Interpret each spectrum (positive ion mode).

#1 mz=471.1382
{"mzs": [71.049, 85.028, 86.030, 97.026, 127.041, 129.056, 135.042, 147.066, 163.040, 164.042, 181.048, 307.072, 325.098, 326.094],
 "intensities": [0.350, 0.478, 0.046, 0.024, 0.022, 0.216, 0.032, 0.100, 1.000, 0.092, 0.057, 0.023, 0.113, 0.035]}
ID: Reads as metal adduct ion. tR 5.8 min.

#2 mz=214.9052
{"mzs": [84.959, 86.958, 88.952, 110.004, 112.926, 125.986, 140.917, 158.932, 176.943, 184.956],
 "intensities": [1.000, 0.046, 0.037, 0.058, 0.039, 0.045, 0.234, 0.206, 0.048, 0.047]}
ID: Reads as inorganic or metal-containing ion. tR 0.6 min.

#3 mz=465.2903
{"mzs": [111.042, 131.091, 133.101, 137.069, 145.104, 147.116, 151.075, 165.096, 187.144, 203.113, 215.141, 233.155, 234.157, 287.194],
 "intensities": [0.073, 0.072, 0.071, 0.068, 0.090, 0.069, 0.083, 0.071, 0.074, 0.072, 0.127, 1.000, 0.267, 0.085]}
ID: Best ion formula, uncertain: C25H41N2O6+. This scan alone may not settle the call. tR 16.8 min.

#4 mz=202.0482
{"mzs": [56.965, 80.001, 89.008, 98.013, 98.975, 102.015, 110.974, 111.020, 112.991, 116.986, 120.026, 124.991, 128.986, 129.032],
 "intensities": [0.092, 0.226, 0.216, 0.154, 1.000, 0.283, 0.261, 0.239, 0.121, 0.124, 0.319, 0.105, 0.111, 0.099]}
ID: Probably not a sample metabolite as such: calcium adduct ion, CaC6H14N2OS+. tR 0.8 min.

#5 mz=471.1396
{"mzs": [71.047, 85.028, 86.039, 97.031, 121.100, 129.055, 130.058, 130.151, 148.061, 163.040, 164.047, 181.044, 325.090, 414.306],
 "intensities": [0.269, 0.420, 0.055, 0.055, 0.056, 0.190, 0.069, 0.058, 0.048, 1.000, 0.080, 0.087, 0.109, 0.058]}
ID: Reads as metal adduct ion. tR 5.6 min.

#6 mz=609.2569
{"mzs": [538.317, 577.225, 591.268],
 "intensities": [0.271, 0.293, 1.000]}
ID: Best ion formula, uncertain: C33H36N4NaO6+. What was isolated is the M+2 isotope of that ion. tR 20.6 min.

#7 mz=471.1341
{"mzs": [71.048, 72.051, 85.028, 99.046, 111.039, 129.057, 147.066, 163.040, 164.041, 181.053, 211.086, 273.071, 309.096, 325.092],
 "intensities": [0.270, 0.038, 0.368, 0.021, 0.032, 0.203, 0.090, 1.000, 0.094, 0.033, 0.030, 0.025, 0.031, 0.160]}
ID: Reads as metal adduct ion. tR 5.8 min.

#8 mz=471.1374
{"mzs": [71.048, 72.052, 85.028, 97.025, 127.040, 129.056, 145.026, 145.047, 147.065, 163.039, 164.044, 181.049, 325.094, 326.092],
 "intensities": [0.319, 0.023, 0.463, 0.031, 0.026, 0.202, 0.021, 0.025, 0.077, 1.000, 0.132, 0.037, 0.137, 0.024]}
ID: Reads as metal adduct ion. tR 6.0 min.

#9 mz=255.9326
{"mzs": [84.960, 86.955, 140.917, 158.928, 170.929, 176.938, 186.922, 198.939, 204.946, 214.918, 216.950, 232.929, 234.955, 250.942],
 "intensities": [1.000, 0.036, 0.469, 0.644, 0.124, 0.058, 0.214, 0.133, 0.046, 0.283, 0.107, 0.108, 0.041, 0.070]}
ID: Reads as inorganic or metal-containing ion. tR 0.7 min.

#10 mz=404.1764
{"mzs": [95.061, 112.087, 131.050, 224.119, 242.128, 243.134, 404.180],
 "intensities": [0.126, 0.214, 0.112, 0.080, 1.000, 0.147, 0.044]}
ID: Peaks explained: 242.128 C14H16N3O+, 112.087 C5H10N3+. C20H26N3O6+; most likely C20H25N3O6 as [M+H]+. No structure assigned. tR 2.8 min.
Candidates for C20H25N3O6 [M+H]+, with the chance of each: O=C(C=Cc1ccccc1)NCCc1cn(C2OC(CO)C(O)C(O)C2O)cn1 (in silico), p=15%; O=C(C=Cc1ccccc1)NCCc1cncn1C1OC(CO)C(O)C(O)C1O (in silico), p=4%; none of these, p=81%

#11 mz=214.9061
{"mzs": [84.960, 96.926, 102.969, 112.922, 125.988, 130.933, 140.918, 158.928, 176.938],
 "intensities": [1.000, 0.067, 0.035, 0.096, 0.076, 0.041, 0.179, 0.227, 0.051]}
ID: Reads as inorganic or metal-containing ion. tR 0.7 min.

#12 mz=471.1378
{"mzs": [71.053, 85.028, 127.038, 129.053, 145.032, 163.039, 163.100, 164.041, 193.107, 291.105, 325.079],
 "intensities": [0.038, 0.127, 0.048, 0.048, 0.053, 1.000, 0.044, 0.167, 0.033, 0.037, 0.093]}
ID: Reads as metal adduct ion. tR 6.3 min.

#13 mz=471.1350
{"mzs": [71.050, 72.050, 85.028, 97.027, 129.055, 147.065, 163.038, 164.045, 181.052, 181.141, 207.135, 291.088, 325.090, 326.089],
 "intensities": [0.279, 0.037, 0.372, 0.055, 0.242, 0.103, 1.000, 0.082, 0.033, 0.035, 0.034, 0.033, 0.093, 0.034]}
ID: Reads as metal adduct ion. tR 5.6 min.

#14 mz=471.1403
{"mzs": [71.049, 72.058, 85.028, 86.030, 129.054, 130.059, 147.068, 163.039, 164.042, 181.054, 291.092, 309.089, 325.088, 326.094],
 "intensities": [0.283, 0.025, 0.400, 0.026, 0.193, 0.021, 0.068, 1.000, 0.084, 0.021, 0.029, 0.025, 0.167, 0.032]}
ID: Reads as metal adduct ion. tR 6.0 min.

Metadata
Species: Eremophila bignoniiflora
Mass spectrometer: micrOTOF-Q II
Study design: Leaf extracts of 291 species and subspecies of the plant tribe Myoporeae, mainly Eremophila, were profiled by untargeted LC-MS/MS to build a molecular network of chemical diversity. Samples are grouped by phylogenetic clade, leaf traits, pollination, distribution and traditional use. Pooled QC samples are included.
Setting: widespread
Phylogenetic clade: ag
Material: leaf extract
Title: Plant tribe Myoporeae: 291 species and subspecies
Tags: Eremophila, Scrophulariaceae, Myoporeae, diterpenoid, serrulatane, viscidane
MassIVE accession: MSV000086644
